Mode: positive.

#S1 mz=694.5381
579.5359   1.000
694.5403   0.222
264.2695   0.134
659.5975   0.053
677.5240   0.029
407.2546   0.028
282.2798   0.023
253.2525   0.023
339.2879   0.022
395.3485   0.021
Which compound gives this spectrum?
Ion formula probably C37H77NO8P+. A better scan would help confirm this. Retention 8.9 min.

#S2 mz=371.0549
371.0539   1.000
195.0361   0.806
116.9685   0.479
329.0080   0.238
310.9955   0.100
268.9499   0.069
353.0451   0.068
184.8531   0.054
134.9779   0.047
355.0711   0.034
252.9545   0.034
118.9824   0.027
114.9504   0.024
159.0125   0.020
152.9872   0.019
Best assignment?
Reads as metal adduct ion. (p = 0.78). Retention 8.9 min.

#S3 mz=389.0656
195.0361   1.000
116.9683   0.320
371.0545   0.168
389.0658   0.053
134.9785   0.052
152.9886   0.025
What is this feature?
The ion at 195.0361 would be the monomer if this is a proton-bound dimer. Losses from the precursor: H2O to 371.0545. Retention 8.9 min.

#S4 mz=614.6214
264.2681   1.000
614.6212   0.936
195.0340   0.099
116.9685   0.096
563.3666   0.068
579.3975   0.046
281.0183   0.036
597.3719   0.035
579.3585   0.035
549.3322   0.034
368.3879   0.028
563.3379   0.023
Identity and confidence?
Ion formula probably C42H80NO+. A better scan would help confirm this. (p = 0.69). Retention 8.9 min.
Peak assignments: m/z 614.6212 C42H80NO+ (precursor); m/z 264.2681 C18H34N+

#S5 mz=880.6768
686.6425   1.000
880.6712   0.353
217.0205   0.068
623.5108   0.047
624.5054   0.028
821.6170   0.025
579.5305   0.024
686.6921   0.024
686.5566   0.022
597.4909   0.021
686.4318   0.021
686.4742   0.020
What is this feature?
Tentatively the lipid PC 41:1 (C49H96NO8P, [M+Na]+). This ion alone may not settle the call. (p = 0.68). Retention 9.1 min.

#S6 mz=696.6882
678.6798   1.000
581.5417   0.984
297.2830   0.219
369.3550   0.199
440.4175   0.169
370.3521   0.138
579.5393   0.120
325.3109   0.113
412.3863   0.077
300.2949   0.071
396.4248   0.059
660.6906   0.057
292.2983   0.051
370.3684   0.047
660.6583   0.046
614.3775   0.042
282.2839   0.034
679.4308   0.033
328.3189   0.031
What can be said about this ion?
Tentative formulas, best first: C44H90NO4+ (37% of fragment height). The first would be C44H89NO4 as [M+H]+. If C44H90NO4+: fragment formulas: 678.6798 C44H88NO3+, 370.3684 C23H48NO2+, 325.3109 C21H41O2+. Losses from the precursor: H2O to 678.6798. Retention 9.1 min.

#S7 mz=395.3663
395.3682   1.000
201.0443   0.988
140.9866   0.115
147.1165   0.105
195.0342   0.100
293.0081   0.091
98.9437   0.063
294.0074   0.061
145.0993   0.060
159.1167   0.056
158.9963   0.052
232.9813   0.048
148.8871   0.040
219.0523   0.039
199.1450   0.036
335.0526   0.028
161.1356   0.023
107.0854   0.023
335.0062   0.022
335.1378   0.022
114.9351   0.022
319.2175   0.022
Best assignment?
Small ions: 159.1167 C12H15+, 147.1165 C11H15+. Retention 9.5 min.

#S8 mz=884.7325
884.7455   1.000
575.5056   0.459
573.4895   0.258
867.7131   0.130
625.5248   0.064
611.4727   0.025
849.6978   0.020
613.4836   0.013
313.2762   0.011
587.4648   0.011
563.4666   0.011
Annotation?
Ion formula probably C55H98NO7+. Retention 9.5 min.
Peak assignments: m/z 884.7455 C55H98NO7+ (precursor); m/z 867.7131 C55H95O7+ (NH3 lost); m/z 849.6978 C55H93O6+ (H2O + NH3 lost); m/z 575.5056 C37H67O4+; m/z 573.4895 C37H65O4+

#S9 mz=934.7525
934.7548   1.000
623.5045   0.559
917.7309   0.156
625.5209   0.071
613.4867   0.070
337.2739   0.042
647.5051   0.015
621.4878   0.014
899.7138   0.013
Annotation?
C59H100NO7+; most likely C59H96O7 as [M+NH4]+. No structure assigned. Class: Glycerolipids. (p = 0.89). Retention 9.5 min.
Peak assignments: m/z 934.7548 C59H100NO7+ (precursor); m/z 625.5209 C41H69O4+; m/z 623.5045 C41H67O4+; m/z 337.2739 C21H37O3+

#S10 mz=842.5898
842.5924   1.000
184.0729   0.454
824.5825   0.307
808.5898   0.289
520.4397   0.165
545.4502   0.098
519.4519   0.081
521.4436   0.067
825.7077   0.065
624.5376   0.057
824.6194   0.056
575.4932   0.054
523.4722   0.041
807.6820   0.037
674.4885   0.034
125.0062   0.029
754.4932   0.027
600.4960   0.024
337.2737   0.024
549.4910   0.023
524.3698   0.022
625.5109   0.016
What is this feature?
Ion formula probably C46H85NO10P+. Class: Glycerophospholipids. (p = 0.79). Retention 9.6 min.
Peak assignments: m/z 842.5924 C46H85NO10P+ (precursor); m/z 824.5825 C46H83NO9P+ (H2O lost); m/z 549.4910 C35H65O4+; m/z 524.3698 C26H55NO7P+; m/z 523.4722 C33H63O4+; m/z 520.4397 C32H58NO4+; m/z 519.4519 C30H64O4P+; m/z 337.2737 C21H37O3+; m/z 184.0729 C5H15NO4P+

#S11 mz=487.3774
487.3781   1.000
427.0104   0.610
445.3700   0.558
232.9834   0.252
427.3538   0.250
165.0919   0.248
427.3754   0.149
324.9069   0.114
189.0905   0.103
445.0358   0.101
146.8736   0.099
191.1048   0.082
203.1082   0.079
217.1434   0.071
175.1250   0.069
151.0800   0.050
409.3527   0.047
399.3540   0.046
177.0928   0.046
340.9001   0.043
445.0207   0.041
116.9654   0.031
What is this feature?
Ion formula probably C31H51O4+. A better scan would help confirm this. Retention 9.7 min.

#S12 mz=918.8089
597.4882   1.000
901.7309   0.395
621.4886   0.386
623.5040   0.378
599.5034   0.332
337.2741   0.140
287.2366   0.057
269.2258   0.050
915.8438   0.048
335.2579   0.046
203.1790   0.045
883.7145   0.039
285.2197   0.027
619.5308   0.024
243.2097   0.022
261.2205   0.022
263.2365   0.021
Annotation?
Ion formula probably C57H108NO7+. Retention 9.8 min.

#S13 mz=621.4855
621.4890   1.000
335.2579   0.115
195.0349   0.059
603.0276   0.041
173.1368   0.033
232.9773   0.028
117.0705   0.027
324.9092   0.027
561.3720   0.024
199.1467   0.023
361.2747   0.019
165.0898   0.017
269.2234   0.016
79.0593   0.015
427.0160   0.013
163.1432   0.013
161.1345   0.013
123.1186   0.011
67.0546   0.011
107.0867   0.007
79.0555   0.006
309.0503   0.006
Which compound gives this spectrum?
Small ions: 117.0705 C9H9+, 107.0867 C8H11+, 67.0546 C5H7+. Retention 9.8 min.

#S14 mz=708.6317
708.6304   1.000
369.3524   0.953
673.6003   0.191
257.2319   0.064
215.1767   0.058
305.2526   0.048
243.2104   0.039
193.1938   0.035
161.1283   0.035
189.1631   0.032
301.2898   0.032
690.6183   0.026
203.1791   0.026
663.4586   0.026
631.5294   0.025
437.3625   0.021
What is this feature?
[M+NH4]+ of C47H78O3; a weak lead is CCCc1oc(CCCCCCCCCCC(=O)OC2CCC3(C)C(=CCC4C3CCC3(C)C(C(C)CCCC(C)C)CCC43)C2)c(C)c1C or something close to it. Class: Steroids and steroid derivatives. A better scan would help confirm this. (p = 0.51). Retention 9.8 min.
Peak assignments: m/z 708.6304 C47H82NO3+ (precursor); m/z 369.3524 C27H45+; m/z 243.2104 C18H27+

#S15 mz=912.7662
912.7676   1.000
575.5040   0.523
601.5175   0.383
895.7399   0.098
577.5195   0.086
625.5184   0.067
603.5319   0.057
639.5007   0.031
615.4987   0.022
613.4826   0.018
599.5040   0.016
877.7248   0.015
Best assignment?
Ion formula probably C57H102NO7+. Retention 9.8 min.
Peak assignments: m/z 912.7676 C57H102NO7+ (precursor); m/z 895.7399 C57H99O7+ (NH3 lost); m/z 639.5007 C41H67O5+; m/z 625.5184 C41H69O4+; m/z 615.4987 C39H67O5+; m/z 601.5175 C39H69O4+; m/z 577.5195 C37H69O4+; m/z 575.5040 C37H67O4+

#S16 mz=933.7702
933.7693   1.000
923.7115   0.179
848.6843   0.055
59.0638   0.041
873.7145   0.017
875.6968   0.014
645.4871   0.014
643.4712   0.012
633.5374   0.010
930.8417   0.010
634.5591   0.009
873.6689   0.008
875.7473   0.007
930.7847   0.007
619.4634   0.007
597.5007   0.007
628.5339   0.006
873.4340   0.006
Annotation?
Ion formula probably C59H101N2O6+. This ion alone may not settle the call. Retention 9.8 min.

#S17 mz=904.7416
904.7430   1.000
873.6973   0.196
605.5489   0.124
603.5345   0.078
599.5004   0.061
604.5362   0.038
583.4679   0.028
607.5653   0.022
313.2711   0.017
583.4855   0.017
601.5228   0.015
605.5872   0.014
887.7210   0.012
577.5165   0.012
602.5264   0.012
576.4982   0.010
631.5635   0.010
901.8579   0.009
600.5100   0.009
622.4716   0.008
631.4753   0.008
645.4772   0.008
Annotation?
Ion formula probably C58H98NO6+. (p = 0.56). Retention 9.9 min.
Peak assignments: m/z 904.7430 C58H98NO6+ (precursor); m/z 873.6973 C57H93O6+ (CH5N lost); m/z 631.4753 C42H63O4+; m/z 607.5653 C39H75O4+; m/z 605.5872 C40H77O3+; m/z 605.5489 C39H73O4+; m/z 603.5345 C39H71O4+; m/z 583.4855 C42H63O+; m/z 576.4982 C36H66NO4+

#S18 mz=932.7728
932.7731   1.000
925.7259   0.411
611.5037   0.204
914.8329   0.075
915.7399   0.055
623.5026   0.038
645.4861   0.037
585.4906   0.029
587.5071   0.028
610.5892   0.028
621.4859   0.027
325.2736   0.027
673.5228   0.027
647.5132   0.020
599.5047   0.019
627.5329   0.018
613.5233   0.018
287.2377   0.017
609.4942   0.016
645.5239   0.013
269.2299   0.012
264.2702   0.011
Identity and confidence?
Ion formula C60H102NO6+; adduct and structure open. Retention 10.0 min.

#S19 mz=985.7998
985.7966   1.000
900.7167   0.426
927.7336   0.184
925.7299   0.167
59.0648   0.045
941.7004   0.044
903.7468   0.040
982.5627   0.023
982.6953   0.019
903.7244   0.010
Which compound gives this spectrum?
Ion formula probably C63H105N2O6+. This ion alone may not settle the call. Retention 10.0 min.

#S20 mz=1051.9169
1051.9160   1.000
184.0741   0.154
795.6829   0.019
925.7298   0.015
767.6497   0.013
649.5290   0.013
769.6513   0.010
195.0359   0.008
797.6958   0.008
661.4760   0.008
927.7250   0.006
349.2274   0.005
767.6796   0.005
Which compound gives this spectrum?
Ion formula probably C63H124N2O7P+. Retention 10.0 min.
Peak assignments: m/z 1051.9160 C63H124N2O7P+ (precursor); m/z 769.6513 C46H90O6P+; m/z 649.5290 C35H74N2O6P+; m/z 184.0741 C5H15NO4P+

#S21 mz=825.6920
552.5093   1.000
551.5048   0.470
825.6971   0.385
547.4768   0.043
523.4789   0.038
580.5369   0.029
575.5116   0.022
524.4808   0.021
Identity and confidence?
Ion formula probably C51H94NaO6+. Retention 10.2 min.

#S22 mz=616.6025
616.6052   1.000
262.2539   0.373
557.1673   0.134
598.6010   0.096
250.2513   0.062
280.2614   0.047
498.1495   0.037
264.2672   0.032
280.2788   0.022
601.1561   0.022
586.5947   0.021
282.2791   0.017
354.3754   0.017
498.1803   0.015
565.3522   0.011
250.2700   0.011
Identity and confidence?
Tentatively the lipid Cer 41:2;O2 (C41H79NO3, [M+H-H2O]+). A better scan would help confirm this. (p = 0.52). Retention 10.2 min.
Peak assignments: m/z 616.6052 C41H78NO2+ (precursor); m/z 586.5947 C40H76NO+ (CH2O lost); m/z 354.3754 C23H48NO+; m/z 282.2791 C18H36NO+; m/z 262.2539 C18H32N+

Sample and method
Species named by the depositors: Homo sapiens/Rattus norvegicus
Sample: method: QTOF positive mode
Dataset: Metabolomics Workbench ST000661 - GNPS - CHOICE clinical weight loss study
